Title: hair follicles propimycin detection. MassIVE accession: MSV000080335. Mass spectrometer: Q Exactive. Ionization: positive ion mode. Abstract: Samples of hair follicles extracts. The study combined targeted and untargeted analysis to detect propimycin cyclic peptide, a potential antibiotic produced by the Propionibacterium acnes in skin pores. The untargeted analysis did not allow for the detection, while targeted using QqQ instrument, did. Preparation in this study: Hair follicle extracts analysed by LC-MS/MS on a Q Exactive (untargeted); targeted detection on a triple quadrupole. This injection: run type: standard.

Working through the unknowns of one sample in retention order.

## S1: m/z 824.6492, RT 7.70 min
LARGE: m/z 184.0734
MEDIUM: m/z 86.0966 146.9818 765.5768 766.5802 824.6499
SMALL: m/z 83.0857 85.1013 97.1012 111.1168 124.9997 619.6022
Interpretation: A weak lead: PC O-40:4, C48H90NO7P, [M+H]+. Another ion of the same compound would help confirm this. Confidence 0.54.
Peak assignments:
  824.6499 = C48H91NO7P+ precursor
  765.5768 = C45H82O7P+
  619.6022 = C41H79O3+
  184.0734 = C5H15NO4P+
  124.9997 = C2H6O4P+
  111.1168 = C8H15+
  97.1012 = C7H13+
  86.0966 = C5H12N+
  85.1013 = C6H13+
  83.0857 = C6H11+

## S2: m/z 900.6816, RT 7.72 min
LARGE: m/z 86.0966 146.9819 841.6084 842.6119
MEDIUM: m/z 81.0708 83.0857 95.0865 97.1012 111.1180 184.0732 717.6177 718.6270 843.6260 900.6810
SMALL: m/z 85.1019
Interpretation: A weak lead: PC O-44:5, C52H96NO7P, [M+Na]+. Another ion of the same compound would help confirm this. Confidence 0.57.
Peak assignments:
  900.6810 = C52H96NNaO7P+ precursor
  843.6260 = C49H89NaO7P+
  841.6084 = C49H87NaO7P+
  146.9819 = C2H5NaO4P+
  97.1012 = C7H13+
  95.0865 = C7H11+
  86.0966 = C5H12N+
  85.1019 = C6H13+
  83.0857 = C6H11+
  81.0708 = C6H9+

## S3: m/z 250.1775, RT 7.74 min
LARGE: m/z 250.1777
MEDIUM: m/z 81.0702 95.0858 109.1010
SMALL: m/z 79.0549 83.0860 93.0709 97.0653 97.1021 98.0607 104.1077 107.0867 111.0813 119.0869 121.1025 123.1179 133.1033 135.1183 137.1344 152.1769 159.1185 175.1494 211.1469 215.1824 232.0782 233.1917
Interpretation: Tentatively 13-aminotridec-8-enoic acid, NCCCCC=CCCCCCCC(=O)O or a related isomer (C13H25NO2, [M+Na]+). Class: Fatty Acyls. Another ion of the same compound would help confirm this. Confidence 0.62.
Peak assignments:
  250.1777 = C13H25NNaO2+ precursor
  111.0813 = C7H11O+
  109.1010 = C8H13+
  104.1077 = C5H14NO+
  98.0607 = C5H8NO+
  97.1021 = C7H13+
  97.0653 = C6H9O+
  95.0858 = C7H11+
  93.0709 = C7H9+
  83.0860 = C6H11+
  81.0702 = C6H9+
  79.0549 = C6H7+

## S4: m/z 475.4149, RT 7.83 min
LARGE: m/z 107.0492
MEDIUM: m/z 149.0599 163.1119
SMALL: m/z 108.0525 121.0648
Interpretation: Likely octadecyl 3-(3-tert-butyl-4-hydroxyphenyl)propanoate, CCCCCCCCCCCCCCCCCCOC(=O)CCc1ccc(O)c(C(C)(C)C)c1 or a close isomer (C31H54O3, [M+H]+). Class: Fatty Acyls. Confidence 0.70.
Peak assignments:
  163.1119 = C11H15O+
  149.0599 = C9H9O2+
  121.0648 = C8H9O+
  107.0492 = C7H7O+
Structure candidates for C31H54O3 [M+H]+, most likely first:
  octadecyl 3-(3-tert-butyl-4-hydroxyphenyl)propanoate, CCCCCCCCCCCCCCCCCCOC(=O)CCc1ccc(O)c(C(C)(C)C)c1, p=0.70
  tetradecyl 3-(3,5-ditert-butyl-4-hydroxyphenyl)propanoate, CCCCCCCCCCCCCCOC(=O)CCc1cc(C(C)(C)C)c(O)c(C(C)(C)C)c1, p=0.04
  something else, p=0.26

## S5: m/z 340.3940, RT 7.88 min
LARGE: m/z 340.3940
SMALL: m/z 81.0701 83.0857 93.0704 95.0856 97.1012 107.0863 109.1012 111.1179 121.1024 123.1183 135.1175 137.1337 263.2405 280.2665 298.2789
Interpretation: Best ion formula, uncertain: C23H50N+.

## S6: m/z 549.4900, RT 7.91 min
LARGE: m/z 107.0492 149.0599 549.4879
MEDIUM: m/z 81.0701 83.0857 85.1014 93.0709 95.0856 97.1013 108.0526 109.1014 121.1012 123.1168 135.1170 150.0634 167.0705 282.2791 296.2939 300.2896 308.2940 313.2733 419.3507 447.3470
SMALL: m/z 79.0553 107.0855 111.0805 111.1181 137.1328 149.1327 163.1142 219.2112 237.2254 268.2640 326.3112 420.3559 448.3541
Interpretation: Best ion formula, uncertain: C35H65O4+. This spectrum alone may not be enough to confirm it. Confidence 0.67.
Peak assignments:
  549.4879 = C35H65O4+ precursor
  419.3507 = C27H47O3+
  313.2733 = C19H37O3+
  219.2112 = C16H27+
  167.0705 = C9H11O3+
  149.0599 = C9H9O2+
  137.1328 = C10H17+
  111.0805 = C7H11O+
  109.1014 = C8H13+
  107.0855 = C8H11+
  107.0492 = C7H7O+
  97.1013 = C7H13+
  95.0856 = C7H11+
  93.0709 = C7H9+
  85.1014 = C6H13+
  83.0857 = C6H11+
  81.0701 = C6H9+

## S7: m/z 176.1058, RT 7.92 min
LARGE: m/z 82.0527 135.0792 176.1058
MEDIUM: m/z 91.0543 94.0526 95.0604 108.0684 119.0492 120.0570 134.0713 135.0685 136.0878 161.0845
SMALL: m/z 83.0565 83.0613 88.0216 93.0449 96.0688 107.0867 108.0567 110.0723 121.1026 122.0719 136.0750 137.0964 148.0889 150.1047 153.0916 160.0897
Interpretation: By mass alone: 134.0713 C7H8N3+, 91.0543 C7H7+. Commonly read as 91.0543 (benzyl or tropylium), though other structures fit. No confident formula. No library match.

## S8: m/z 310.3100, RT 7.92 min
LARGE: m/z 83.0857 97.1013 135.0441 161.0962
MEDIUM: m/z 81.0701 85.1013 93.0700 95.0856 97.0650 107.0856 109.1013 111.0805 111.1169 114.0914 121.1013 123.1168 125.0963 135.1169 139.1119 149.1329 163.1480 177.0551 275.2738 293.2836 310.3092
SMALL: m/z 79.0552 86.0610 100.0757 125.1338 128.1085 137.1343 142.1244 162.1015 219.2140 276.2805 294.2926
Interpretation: Best ion formula, uncertain: C20H40NO+. Confidence 0.81.
Peak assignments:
  310.3092 = C20H40NO+ precursor
  293.2836 = C20H37O+
  275.2738 = C20H35+
  163.1480 = C12H19+
  139.1119 = C9H15O+
  125.0963 = C8H13O+
  114.0914 = C6H12NO+
  111.1169 = C8H15+
  111.0805 = C7H11O+
  109.1013 = C8H13+
  107.0856 = C8H11+
  100.0757 = C5H10NO+
  97.1013 = C7H13+
  97.0650 = C6H9O+
  95.0856 = C7H11+
  93.0700 = C7H9+
  86.0610 = C4H8NO+
  85.1013 = C6H13+
  83.0857 = C6H11+
  81.0701 = C6H9+
  79.0552 = C6H7+

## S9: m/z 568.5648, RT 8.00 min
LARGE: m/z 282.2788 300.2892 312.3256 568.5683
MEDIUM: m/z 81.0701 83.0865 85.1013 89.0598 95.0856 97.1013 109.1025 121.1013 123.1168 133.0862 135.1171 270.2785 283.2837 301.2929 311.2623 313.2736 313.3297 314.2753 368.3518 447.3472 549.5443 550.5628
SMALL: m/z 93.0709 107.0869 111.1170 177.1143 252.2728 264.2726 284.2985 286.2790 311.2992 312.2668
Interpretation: By mass alone: 133.0862 C6H13O3+, 111.1170 C8H15+, 97.1013 C7H13+, 95.0856 C7H11+, 89.0598 C4H9O2+, 85.1013 C6H13+, 81.0701 C6H9+. Commonly read as 133.0862 (polyethylene glycol unit), 89.0598 (polyethylene glycol unit), though other structures fit. No confident formula. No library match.

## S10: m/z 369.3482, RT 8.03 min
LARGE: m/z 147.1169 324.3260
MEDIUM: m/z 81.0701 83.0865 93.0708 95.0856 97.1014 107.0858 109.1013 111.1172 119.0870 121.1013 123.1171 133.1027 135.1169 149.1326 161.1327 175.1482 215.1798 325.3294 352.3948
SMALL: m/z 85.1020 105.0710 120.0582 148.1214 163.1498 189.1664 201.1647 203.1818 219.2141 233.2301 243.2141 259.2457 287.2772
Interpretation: Mass differences fit CH3NO to 324.3260. By mass alone: 161.1327 C12H17+, 147.1169 C11H15+, 111.1172 C8H15+, 109.1013 C8H13+, 107.0858 C8H11+, 97.1014 C7H13+, 95.0856 C7H11+, 81.0701 C6H9+. Formula candidates: C22H45N2O2+ 0.25. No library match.

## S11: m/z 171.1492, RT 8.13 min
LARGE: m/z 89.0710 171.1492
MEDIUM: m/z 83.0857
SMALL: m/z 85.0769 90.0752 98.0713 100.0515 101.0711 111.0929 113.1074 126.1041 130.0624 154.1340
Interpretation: C9H19N2O+; most likely C9H18N2O as [M+H]+. No structure assigned. Confidence 0.80.
Peak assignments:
  171.1492 = C9H19N2O+ precursor
  113.1074 = C6H13N2+
  101.0711 = C4H9N2O+
  89.0710 = C3H9N2O+
  85.0769 = C4H9N2+
  83.0857 = C6H11+

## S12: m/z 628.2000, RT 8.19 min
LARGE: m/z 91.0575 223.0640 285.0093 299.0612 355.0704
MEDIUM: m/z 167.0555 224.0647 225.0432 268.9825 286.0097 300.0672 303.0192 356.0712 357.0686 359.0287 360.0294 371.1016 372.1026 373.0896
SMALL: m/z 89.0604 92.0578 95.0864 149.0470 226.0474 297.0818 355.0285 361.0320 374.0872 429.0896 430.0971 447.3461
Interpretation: Likely siloxane background ion. Confidence 0.95.

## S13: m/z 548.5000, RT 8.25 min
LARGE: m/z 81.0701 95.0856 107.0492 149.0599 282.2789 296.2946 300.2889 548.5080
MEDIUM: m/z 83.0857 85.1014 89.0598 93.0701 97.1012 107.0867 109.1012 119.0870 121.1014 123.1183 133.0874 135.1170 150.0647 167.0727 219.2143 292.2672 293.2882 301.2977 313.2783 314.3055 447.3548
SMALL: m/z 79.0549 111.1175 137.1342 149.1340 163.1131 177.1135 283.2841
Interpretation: By mass alone: 111.1175 C8H15+, 109.1012 C8H13+, 107.0492 C7H7O+, 97.1012 C7H13+, 95.0856 C7H11+, 93.0701 C7H9+, 89.0598 C4H9O2+, 85.1014 C6H13+, 83.0857 C6H11+, 81.0701 C6H9+, 79.0549 C6H7+. Commonly read as 89.0598 (polyethylene glycol unit), though other structures fit. No confident formula. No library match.

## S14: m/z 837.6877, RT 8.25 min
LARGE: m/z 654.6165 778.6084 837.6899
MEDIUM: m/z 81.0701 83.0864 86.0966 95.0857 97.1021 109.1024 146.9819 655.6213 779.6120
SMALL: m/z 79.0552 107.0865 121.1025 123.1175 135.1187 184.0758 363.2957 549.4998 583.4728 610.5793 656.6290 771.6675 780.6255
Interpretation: By mass alone: 95.0857 C7H11+, 86.0966 C5H12N+, 81.0701 C6H9+. No confident formula. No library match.

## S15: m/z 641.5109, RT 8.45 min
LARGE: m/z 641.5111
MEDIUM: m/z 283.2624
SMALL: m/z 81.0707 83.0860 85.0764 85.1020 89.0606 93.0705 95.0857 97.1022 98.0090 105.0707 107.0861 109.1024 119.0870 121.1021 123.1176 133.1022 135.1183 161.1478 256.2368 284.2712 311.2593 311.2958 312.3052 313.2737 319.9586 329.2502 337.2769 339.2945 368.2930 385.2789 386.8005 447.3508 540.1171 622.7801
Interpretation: Best ion formula, uncertain: C39H70NaO5+. Another ion of the same compound would help confirm this. Confidence 0.55.
Peak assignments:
  641.5111 = C39H70NaO5+ precursor
  313.2737 = C19H37O3+
  311.2958 = C20H39O2+
  311.2593 = C19H35O3+
  283.2624 = C18H35O2+
  133.1022 = C10H13+
  107.0861 = C8H11+
  105.0707 = C8H9+
  97.1022 = C7H13+
  95.0857 = C7H11+
  93.0705 = C7H9+
  85.1020 = C6H13+
  83.0860 = C6H11+
  81.0707 = C6H9+

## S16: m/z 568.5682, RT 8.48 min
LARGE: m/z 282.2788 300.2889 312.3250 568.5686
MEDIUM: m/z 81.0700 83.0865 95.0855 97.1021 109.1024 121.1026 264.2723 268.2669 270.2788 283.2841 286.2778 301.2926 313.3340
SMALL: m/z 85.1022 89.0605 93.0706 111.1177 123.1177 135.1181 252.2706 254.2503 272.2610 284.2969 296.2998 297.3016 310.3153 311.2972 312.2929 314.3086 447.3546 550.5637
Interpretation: Formula candidates: C36H74NO3+ 0.62. Top candidate: [M+H]+ of C36H73NO3. Assuming C36H74NO3+: assigned ions: 312.3250 C20H42NO+, 300.2889 C18H38NO2+, 282.2788 C18H36NO+, 270.2788 C17H36NO+, 111.1177 C8H15+, 97.1021 C7H13+, 95.0855 C7H11+, 93.0706 C7H9+, 85.1022 C6H13+, 83.0865 C6H11+, 81.0700 C6H9+. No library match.
